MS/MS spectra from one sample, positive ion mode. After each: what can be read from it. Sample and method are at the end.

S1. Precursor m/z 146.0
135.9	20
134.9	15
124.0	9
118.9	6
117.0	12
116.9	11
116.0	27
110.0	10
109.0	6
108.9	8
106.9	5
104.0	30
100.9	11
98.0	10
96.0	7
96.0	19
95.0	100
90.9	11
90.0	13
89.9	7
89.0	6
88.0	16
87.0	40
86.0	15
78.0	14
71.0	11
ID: Reads as inorganic or metal-containing ion. This scan alone may not settle the call. (p = 0.73). RT = 3.0 min

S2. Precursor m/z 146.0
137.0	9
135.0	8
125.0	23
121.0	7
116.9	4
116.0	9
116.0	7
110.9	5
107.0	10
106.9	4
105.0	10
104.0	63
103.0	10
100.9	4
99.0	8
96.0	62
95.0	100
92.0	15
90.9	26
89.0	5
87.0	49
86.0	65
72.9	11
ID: Reads as inorganic or metal-containing ion. This scan alone may not settle the call. (p = 0.70). RT = 3.1 min

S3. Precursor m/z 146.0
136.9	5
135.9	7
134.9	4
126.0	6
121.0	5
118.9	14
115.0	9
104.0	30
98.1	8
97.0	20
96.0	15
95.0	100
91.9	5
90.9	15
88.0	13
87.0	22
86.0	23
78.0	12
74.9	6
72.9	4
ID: Reads as inorganic or metal-containing ion. This scan alone may not settle the call. (p = 0.55). RT = 3.2 min

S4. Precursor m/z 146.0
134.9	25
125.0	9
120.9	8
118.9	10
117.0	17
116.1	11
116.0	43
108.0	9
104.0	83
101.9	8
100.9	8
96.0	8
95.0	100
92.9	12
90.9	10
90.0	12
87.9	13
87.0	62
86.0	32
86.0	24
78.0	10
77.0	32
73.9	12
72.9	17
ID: Reads as inorganic or metal-containing ion. This scan alone may not settle the call. (p = 0.62). RT = 3.2 min

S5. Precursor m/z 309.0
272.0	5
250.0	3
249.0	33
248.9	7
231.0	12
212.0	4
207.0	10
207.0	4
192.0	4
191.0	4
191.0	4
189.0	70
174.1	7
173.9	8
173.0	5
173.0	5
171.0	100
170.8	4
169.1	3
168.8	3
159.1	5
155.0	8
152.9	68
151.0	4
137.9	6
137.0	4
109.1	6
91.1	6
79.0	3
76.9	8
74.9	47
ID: Reads as inorganic or metal-containing ion. (p = 0.80). RT = 3.2 min

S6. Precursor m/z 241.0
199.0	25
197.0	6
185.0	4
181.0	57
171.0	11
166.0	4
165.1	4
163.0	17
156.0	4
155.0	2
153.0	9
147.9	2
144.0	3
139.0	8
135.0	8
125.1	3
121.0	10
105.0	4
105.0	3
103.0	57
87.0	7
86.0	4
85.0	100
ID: Reads as inorganic or metal-containing ion. (p = 0.80). RT = 3.2 min

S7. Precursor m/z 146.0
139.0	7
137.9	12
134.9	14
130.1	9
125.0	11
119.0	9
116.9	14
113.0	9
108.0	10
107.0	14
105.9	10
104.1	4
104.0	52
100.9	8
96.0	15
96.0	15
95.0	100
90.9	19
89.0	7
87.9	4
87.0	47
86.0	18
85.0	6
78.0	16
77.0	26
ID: Reads as inorganic or metal-containing ion. This scan alone may not settle the call. (p = 0.64). RT = 3.3 min

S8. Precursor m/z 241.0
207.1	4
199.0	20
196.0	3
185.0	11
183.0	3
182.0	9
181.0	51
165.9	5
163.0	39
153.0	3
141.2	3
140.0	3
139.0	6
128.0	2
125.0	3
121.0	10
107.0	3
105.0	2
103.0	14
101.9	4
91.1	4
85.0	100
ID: Reads as inorganic or metal-containing ion. (p = 0.80). RT = 3.3 min

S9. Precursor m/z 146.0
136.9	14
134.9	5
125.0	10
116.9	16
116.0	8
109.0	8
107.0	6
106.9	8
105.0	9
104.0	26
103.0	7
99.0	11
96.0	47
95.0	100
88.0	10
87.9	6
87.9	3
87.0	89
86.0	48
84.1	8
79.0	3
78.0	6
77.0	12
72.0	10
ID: Reads as inorganic or metal-containing ion. This scan alone may not settle the call. (p = 0.56). RT = 3.3 min

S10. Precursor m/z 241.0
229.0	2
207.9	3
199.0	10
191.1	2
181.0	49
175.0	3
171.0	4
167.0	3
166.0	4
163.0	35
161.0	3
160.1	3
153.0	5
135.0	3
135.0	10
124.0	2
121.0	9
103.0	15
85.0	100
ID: Reads as inorganic or metal-containing ion. (p = 0.80). RT = 3.3 min

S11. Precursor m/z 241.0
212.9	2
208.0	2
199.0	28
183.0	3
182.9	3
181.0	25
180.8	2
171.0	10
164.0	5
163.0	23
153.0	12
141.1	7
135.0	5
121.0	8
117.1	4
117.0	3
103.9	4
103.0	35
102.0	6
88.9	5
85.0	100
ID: Reads as inorganic or metal-containing ion. (p = 0.80). RT = 3.5 min

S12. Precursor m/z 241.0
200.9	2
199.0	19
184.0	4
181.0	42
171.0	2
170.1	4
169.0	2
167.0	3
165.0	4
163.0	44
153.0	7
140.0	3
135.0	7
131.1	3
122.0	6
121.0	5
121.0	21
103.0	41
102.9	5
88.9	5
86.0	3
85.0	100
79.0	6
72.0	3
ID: Reads as inorganic or metal-containing ion. (p = 0.80). RT = 3.5 min

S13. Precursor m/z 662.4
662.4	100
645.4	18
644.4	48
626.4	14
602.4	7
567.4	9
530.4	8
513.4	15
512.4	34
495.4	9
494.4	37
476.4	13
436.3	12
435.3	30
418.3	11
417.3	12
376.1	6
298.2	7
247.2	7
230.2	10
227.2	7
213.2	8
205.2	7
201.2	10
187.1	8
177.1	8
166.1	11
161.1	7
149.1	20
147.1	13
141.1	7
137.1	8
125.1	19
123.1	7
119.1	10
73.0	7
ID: Ion C37H60NO9+, likely [M+H]+ of C37H59NO9; structure open. (p = 0.82). RT = 3.5 min.
Structure candidates for C37H59NO9 [M+H]+, most likely first: CC(=O)NC(C)(C)C1OC23OC1CC(C)C2C1(C)CCC24CC25CCC(OC2OCC(O)C(O)C2O)C(C)(C)C5CCC4C1(C)C3O (in silico) (0.07); CC(=O)OC(C1CC(C)C2=C(CC3(N)C4CCC5C(C)(C)C(OC6OCC(O)C(O)C6O)CCC56C(C)C46CCC23C)O1)C(C)(C)O (0.04); not listed (0.89)

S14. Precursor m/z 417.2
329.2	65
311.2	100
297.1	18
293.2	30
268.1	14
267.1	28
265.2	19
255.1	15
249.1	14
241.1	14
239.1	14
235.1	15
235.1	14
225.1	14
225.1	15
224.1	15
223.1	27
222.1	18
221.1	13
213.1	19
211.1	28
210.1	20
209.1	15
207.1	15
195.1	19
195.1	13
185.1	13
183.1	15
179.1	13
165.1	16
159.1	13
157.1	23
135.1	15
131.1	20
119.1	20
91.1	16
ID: Best ion formula, uncertain: C24H33O6+. (p = 0.59). RT = 3.7 min

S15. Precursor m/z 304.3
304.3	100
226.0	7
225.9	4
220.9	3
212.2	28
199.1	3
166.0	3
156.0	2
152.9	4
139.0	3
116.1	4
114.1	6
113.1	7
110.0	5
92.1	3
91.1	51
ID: Best ion formula, uncertain: C21H38N+. This scan alone may not settle the call. (p = 0.87). RT = 3.7 min

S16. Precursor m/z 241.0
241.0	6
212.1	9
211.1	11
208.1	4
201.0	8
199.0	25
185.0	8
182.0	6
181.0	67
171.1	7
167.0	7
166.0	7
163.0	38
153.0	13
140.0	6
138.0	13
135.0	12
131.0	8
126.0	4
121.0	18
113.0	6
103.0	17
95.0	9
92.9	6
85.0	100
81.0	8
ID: Reads as inorganic or metal-containing ion. This scan alone may not settle the call. (p = 0.62). RT = 3.7 min

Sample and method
Acquired on: Maxis II HD Bruker q-TOF
Run type: standard
Data set: NIH NPAC ACONN Natural Products 2179 Standards analyzed by untargeted LC-MS/MS in positive ion mode part 2
Keywords: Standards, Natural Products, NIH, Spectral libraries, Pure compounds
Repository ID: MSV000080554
